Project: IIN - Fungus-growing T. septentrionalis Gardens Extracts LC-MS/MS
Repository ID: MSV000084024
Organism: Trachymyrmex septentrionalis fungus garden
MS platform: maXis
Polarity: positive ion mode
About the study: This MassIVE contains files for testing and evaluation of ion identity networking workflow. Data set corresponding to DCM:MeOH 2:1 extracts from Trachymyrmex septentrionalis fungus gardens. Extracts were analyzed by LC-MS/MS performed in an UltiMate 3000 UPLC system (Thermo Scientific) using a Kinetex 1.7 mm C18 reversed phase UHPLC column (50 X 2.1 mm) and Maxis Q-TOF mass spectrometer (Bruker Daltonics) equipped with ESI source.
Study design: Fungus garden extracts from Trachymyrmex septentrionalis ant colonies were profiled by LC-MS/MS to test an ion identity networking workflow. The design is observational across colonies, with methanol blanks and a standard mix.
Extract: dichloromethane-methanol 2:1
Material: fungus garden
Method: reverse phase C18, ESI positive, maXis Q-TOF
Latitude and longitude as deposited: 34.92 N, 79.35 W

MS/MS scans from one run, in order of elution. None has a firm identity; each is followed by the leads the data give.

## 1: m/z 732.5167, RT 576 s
(95.0809, 7%)
(97.1015, 11%) <C7H13+>
(139.1084, 8%)
(150.1336, 7%)
(165.1625, 9%) <C12H21+>
(247.2472, 10%)
(265.2489, 18%)
(308.2986, 11%)
(327.2522, 14%) <C19H35O4+>
(339.2897, 20%) <C21H39O3+>
(355.2829, 18%) <C21H39O4+>
(381.2951, 42%)
(415.2219, 11%) <C21H36O6P+>
(589.5198, 72%) <C38H69O4+>
(590.5199, 25%)
(591.4964, 100%) <C37H67O5+>
(592.4982, 63%)
(593.5013, 13%)
Interpretation: Best ion formula, uncertain: C39H75NO9P+. Confidence 0.84.

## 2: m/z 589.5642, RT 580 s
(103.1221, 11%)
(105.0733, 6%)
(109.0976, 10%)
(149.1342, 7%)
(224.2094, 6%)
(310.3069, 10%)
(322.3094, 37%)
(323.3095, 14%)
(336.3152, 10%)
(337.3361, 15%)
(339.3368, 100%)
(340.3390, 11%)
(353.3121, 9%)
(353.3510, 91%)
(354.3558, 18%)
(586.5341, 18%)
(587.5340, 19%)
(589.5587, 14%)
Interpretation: Low-mass fragments fit 103.1221 C5H15N2+. Formula candidates: C38H73N2O2+ (score 0.25, explains 48%).

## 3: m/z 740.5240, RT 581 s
(120.9645, 18%)
(135.1122, 8%)
(164.0071, 45%) <C2H8NNaO4P+>
(195.0013, 28%)
(308.2906, 9%) <C18H39NNaO+>
(339.2910, 8%) <C21H39O3+>
(373.2816, 7%)
(577.5201, 28%)
(589.5101, 8%)
(599.5016, 25%) <C37H68NaO4+>
(600.4997, 18%)
(603.5348, 100%)
(604.5367, 8%)
(671.5333, 13%) <C39H76O6P+ loss of NNaO2>
(672.5295, 8%)
(697.4752, 11%) <C37H71NaO8P+ loss of C2H5N>
(698.4836, 8%)
(740.5305, 22%)
Interpretation: A weak lead: PE 34:1, C39H76NO8P, [M+Na]+. Confidence 0.67.

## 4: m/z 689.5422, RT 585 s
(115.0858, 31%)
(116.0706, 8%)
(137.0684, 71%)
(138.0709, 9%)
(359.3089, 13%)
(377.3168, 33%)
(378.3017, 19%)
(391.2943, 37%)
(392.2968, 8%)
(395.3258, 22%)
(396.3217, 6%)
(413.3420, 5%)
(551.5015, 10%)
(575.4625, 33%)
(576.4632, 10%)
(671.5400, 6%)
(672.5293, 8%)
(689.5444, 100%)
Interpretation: Low-mass fragments fit 116.0706 C5H10NO2+, 115.0858 C5H11N2O+.

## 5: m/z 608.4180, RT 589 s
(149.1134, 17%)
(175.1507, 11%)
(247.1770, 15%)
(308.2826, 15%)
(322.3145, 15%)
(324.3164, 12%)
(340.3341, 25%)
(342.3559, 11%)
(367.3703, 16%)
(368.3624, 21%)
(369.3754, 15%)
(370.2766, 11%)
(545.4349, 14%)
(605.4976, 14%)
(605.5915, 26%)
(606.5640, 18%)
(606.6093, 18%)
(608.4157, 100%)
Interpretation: Best ion formula, uncertain: C36H60NNaO3P+. Another ion of the same compound would help confirm this.

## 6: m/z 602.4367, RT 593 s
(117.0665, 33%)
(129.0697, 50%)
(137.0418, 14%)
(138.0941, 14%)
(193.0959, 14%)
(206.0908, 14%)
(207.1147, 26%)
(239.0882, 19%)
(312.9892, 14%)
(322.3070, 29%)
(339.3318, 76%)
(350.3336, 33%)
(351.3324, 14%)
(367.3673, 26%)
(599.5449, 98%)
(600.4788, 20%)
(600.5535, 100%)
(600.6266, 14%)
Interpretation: Low-mass fragments fit 129.0697 C10H9+.

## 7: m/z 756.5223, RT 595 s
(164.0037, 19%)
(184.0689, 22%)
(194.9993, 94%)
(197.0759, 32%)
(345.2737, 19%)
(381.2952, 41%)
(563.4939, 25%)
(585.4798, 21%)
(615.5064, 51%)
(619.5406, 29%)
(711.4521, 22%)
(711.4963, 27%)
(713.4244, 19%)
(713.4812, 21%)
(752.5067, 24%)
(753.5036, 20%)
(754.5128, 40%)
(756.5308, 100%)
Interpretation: Mass differences fit C2H8NO4P to 615.5064.

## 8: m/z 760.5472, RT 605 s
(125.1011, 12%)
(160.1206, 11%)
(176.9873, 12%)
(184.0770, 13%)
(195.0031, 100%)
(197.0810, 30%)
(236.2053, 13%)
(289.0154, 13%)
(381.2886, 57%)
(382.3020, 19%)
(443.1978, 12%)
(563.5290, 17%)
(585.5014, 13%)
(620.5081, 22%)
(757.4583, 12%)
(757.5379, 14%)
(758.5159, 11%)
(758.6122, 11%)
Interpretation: Best ion formula, uncertain: C41H79NO9P+.
